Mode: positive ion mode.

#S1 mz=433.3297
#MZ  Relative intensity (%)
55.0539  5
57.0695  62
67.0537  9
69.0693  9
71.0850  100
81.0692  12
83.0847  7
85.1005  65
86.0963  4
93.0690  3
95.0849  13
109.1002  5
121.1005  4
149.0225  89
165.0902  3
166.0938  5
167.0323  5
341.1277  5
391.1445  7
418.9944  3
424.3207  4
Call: C27H45O4+; most likely C27H44O4 as [M+H]+. No structure assigned. Class: Benzene and substituted derivatives. RT = 15.2 min.
Fragment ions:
m/z 167.0323 C8H7O4+
m/z 149.0225 C8H5O3+
m/z 109.1002 C8H13+
m/z 95.0849 C7H11+
m/z 85.1005 C6H13+
m/z 83.0847 C6H11+
m/z 81.0692 C6H9+
m/z 71.0850 C5H11+
m/z 69.0693 C5H9+
m/z 67.0537 C5H7+
m/z 57.0695 C4H9+
m/z 55.0539 C4H7+
Ranked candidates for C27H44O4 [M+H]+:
CC(C)CCCCCCCOC(=O)c1ccccc1C(=O)OCCCCCCC(C)C 14%
2-O-decyl 1-O-nonyl benzene-1,2-dicarboxylate, CCCCCCCCCCOC(=O)c1ccccc1C(=O)OCCCCCCCCC 9%
none of these 77%

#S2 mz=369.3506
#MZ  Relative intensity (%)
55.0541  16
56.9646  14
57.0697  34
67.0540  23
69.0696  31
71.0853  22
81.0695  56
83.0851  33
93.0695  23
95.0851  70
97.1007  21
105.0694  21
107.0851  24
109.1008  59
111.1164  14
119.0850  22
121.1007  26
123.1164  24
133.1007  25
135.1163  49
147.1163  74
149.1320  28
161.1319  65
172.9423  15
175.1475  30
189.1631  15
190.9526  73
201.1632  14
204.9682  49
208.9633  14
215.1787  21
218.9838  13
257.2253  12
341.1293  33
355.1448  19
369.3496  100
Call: [M+H-2H2O]+ of C27H48O2; a weak lead is 5-beta-cholestan-3-beta,6-beta-diol, CC(C)CCCC(C)C1CCC2C3CC(O)C4CC(O)CCC4(C)C3CCC12C or something close to it. RT = 15.2 min.
Fragment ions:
m/z 369.3496 precursor
m/z 257.2253 C19H29+ (loss of C8H16)
m/z 215.1787 C16H23+ (loss of C11H22)
m/z 201.1632 C15H21+ (loss of C12H24)
m/z 189.1631 C14H21+ (loss of C13H24)
m/z 175.1475 C13H19+ (loss of C14H26)
m/z 161.1319 C12H17+
m/z 149.1320 C11H17+
m/z 147.1163 C11H15+
m/z 135.1163 C10H15+
m/z 133.1007 C10H13+
m/z 123.1164 C9H15+
m/z 121.1007 C9H13+
m/z 119.0850 C9H11+
m/z 111.1164 C8H15+
m/z 109.1008 C8H13+
m/z 107.0851 C8H11+
m/z 105.0694 C8H9+
m/z 97.1007 C7H13+
m/z 95.0851 C7H11+
m/z 93.0695 C7H9+
m/z 83.0851 C6H11+
m/z 81.0695 C6H9+
m/z 71.0853 C5H11+
m/z 69.0696 C5H9+
m/z 67.0540 C5H7+
m/z 57.0697 C4H9+
m/z 55.0541 C4H7+

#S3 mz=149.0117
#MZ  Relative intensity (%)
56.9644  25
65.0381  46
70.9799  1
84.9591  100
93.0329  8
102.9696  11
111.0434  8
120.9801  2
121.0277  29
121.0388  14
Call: Likely calcium adduct ion: CaC3H9O4+. A better scan would help confirm this. RT = 15.2 min

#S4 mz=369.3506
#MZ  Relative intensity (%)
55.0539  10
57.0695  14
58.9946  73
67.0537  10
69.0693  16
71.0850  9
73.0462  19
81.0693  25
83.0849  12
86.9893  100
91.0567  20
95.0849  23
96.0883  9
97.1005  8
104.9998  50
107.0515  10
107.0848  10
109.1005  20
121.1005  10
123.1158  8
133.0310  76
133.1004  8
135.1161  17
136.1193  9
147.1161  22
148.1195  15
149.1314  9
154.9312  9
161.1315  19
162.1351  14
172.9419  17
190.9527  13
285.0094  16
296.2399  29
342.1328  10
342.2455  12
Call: Ion formula C27H45+; adduct and structure open. A better scan would help confirm this. Much of the strong signal is not assigned to this ion. RT = 15.2 min

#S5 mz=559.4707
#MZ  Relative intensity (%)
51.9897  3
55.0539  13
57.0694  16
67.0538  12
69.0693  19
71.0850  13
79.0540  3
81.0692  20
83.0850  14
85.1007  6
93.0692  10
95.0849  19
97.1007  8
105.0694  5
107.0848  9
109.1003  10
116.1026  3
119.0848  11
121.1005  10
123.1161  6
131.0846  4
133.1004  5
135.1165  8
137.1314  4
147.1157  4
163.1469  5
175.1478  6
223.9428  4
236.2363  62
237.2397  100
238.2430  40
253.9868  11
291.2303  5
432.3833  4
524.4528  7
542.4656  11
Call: Best ion formula, uncertain: C36H63O4+. Another ion of the same compound would help confirm this. Much of the strong signal is not assigned to this ion. RT = 15.2 min

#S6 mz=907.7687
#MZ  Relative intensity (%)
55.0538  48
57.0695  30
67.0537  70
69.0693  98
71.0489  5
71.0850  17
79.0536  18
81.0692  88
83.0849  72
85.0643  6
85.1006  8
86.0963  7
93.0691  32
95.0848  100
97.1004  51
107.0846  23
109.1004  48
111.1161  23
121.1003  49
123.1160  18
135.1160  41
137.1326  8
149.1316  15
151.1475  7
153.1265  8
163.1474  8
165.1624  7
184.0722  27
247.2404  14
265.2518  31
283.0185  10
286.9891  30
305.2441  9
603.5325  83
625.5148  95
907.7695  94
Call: Best ion formula, uncertain: C57H104NaO6+. RT = 15.2 min.
Fragment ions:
m/z 907.7695 precursor
m/z 625.5148 C41H69O4+
m/z 603.5325 C39H71O4+
m/z 305.2441 C18H34NaO2+
m/z 247.2404 C18H31+
m/z 184.0722 C9H12O4+•
m/z 165.1624 C12H21+
m/z 163.1474 C12H19+
m/z 153.1265 C10H17O+
m/z 151.1475 C11H19+
m/z 149.1316 C11H17+
m/z 135.1160 C10H15+
m/z 123.1160 C9H15+
m/z 121.1003 C9H13+
m/z 111.1161 C8H15+
m/z 109.1004 C8H13+
m/z 107.0846 C8H11+
m/z 97.1004 C7H13+
m/z 95.0848 C7H11+
m/z 93.0691 C7H9+
m/z 85.1006 C6H13+
m/z 85.0643 C5H9O+
m/z 83.0849 C6H11+
m/z 81.0692 C6H9+
m/z 79.0536 C6H7+
m/z 71.0850 C5H11+
m/z 71.0489 C4H7O+
m/z 69.0693 C5H9+
m/z 67.0537 C5H7+
m/z 57.0695 C4H9+
m/z 55.0538 C4H7+

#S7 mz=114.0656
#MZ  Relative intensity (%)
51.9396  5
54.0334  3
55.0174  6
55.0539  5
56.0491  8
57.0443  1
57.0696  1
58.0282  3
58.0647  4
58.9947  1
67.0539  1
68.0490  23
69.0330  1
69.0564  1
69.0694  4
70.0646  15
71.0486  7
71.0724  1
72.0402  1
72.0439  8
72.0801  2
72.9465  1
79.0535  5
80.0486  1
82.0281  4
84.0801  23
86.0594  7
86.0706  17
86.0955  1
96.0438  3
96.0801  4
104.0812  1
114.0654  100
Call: C4H8N3O+; most likely C4H7N3O as [M+H]+. No structure assigned. RT = 15.2 min

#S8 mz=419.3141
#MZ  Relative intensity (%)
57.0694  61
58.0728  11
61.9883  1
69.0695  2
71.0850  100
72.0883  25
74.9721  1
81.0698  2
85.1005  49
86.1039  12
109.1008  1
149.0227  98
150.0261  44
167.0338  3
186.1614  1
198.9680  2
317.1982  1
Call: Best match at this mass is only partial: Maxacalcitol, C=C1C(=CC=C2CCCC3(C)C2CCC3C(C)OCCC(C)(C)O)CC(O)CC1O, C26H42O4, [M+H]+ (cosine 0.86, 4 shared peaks). Formula candidates: C26H43O4+ (score 0.88, explains 60%). If right, neutral C26H42O4, [M+H]+. If C26H43O4+: main product ions: 149.0227 C8H5O3+, 85.1005 C6H13+, 71.0850 C5H11+, 57.0694 C4H9+. RT = 15.2 min

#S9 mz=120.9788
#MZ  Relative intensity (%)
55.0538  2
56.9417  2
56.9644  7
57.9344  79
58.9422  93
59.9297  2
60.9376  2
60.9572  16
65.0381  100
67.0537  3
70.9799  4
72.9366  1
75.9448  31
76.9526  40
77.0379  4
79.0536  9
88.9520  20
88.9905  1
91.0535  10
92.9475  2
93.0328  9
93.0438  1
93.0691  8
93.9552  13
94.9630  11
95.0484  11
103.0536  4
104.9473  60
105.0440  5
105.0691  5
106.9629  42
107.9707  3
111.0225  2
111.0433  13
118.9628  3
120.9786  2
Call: Reads as inorganic or metal-containing ion. RT = 15.2 min

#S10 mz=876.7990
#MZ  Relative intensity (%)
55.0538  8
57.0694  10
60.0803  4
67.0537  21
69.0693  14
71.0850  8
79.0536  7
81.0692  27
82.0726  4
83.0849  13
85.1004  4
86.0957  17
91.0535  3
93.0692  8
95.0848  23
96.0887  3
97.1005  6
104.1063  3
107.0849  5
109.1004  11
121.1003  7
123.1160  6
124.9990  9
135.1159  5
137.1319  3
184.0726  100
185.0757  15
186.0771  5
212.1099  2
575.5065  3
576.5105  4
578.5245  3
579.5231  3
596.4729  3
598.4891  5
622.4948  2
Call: Low-mass fragments fit 135.1159 C10H15+, 123.1160 C9H15+, 121.1003 C9H13+, 109.1004 C8H13+, 97.1005 C7H13+, 95.0848 C7H11+, 93.0692 C7H9+, 86.0957 C5H12N+, 83.0849 C6H11+, 81.0692 C6H9+, 79.0536 C6H7+, 71.0850 C5H11+, 69.0693 C5H9+, 67.0537 C5H7+, 57.0694 C4H9+, 55.0538 C4H7+. RT = 15.2 min

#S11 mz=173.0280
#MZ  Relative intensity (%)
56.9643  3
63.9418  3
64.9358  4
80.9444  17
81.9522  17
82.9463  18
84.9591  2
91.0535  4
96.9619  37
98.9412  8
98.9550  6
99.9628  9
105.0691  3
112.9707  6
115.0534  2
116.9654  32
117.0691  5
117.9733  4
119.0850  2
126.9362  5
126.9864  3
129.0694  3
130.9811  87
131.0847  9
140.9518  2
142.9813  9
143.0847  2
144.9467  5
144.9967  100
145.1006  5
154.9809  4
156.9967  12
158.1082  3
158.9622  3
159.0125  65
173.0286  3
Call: Reads as inorganic or metal-containing ion. A better scan would help confirm this. RT = 15.2 min

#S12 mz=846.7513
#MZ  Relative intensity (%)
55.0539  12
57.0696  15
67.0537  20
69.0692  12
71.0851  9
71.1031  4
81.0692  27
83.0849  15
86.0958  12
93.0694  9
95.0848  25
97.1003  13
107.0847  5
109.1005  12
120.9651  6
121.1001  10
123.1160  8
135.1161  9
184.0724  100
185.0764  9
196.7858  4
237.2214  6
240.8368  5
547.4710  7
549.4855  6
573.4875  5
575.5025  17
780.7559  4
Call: Low-mass fragments fit 135.1161 C10H15+, 123.1160 C9H15+, 121.1001 C9H13+, 109.1005 C8H13+, 107.0847 C8H11+, 97.1003 C7H13+, 95.0848 C7H11+, 93.0694 C7H9+, 86.0958 C5H12N+, 83.0849 C6H11+, 81.0692 C6H9+, 71.0851 C5H11+, 69.0692 C5H9+, 67.0537 C5H7+, 57.0696 C4H9+, 55.0539 C4H7+. RT = 15.3 min

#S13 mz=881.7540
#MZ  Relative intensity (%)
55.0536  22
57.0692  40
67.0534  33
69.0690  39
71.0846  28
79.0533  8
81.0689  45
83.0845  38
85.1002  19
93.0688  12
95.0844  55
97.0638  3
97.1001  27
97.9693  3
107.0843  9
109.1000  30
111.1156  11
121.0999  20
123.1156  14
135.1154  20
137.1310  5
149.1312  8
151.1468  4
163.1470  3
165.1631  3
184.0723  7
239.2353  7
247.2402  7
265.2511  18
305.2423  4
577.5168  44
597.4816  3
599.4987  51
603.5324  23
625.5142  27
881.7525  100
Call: C55H102NaO6+; most likely C55H102O6 as [M+Na]+. No structure assigned. RT = 15.3 min.
Fragment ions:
m/z 881.7525 precursor
m/z 625.5142 C39H70NaO4+
m/z 603.5324 C39H71O4+
m/z 597.4816 C37H66NaO4+
m/z 577.5168 C37H69O4+
m/z 305.2423 C18H34NaO2+
m/z 265.2511 C18H33O+
m/z 247.2402 C18H31+
m/z 239.2353 C16H31O+
m/z 184.0723 C9H12O4+•
m/z 165.1631 C12H21+
m/z 163.1470 C12H19+
m/z 151.1468 C11H19+
m/z 149.1312 C11H17+
m/z 137.1310 C10H17+
m/z 135.1154 C10H15+
m/z 123.1156 C9H15+
m/z 121.0999 C9H13+
m/z 111.1156 C8H15+
m/z 109.1000 C8H13+
m/z 107.0843 C8H11+
m/z 97.1001 C7H13+
m/z 97.0638 C6H9O+
m/z 95.0844 C7H11+
m/z 93.0688 C7H9+
m/z 85.1002 C6H13+
m/z 83.0845 C6H11+
m/z 81.0689 C6H9+
m/z 79.0533 C6H7+
m/z 71.0846 C5H11+
m/z 69.0690 C5H9+
m/z 67.0534 C5H7+
m/z 57.0692 C4H9+
m/z 55.0536 C4H7+

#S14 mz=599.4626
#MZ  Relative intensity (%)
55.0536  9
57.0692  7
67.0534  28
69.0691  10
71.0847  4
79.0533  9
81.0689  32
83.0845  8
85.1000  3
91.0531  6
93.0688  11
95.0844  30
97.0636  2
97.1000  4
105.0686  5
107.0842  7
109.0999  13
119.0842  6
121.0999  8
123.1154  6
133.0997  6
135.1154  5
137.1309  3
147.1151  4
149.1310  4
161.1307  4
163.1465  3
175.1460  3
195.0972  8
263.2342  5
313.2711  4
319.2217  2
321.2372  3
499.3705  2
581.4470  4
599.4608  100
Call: Best ion formula, uncertain: C36H64NaO5+. RT = 15.3 min.
Fragment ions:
m/z 599.4608 precursor
m/z 321.2372 C18H34NaO3+
m/z 319.2217 C18H32NaO3+
m/z 313.2711 C19H37O3+
m/z 195.0972 C9H16NaO3+
m/z 175.1460 C13H19+
m/z 163.1465 C12H19+
m/z 161.1307 C12H17+
m/z 149.1310 C11H17+
m/z 147.1151 C11H15+
m/z 137.1309 C10H17+
m/z 135.1154 C10H15+
m/z 133.0997 C10H13+
m/z 123.1154 C9H15+
m/z 121.0999 C9H13+
m/z 119.0842 C9H11+
m/z 109.0999 C8H13+
m/z 107.0842 C8H11+
m/z 105.0686 C8H9+
m/z 97.1000 C7H13+
m/z 97.0636 C6H9O+
m/z 95.0844 C7H11+
m/z 93.0688 C7H9+
m/z 91.0531 C7H7+
m/z 85.1000 C6H13+
m/z 83.0845 C6H11+
m/z 81.0689 C6H9+
m/z 79.0533 C6H7+
m/z 71.0847 C5H11+
m/z 69.0691 C5H9+
m/z 67.0534 C5H7+
m/z 57.0692 C4H9+
m/z 55.0536 C4H7+

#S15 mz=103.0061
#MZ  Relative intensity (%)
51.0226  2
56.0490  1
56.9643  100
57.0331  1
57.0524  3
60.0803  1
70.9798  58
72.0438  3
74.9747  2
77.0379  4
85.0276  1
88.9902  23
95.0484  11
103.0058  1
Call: Likely calcium adduct ion: CaC2H7O2+. RT = 15.3 min

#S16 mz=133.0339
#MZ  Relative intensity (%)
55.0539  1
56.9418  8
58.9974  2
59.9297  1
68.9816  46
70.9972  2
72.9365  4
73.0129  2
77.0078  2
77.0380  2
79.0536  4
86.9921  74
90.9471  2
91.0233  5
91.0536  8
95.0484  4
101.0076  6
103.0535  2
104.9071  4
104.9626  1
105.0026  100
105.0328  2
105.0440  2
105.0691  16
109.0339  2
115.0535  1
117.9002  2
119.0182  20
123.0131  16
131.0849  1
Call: Likely magnesium adduct ion: MgC3H9O4+. RT = 15.3 min

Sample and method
Sample origin: Homo sapiens
Acquired on: Orbitrap Fusion Lumos
Preparation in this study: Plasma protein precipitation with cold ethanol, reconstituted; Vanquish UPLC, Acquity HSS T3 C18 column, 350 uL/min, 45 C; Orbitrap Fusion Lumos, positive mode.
Group: suite 1 material C
Material: plasma (NIST RM 8231 suite)
Method: C18 HSS T3, positive mode
Extract: cold ethanol protein precipitation
Title: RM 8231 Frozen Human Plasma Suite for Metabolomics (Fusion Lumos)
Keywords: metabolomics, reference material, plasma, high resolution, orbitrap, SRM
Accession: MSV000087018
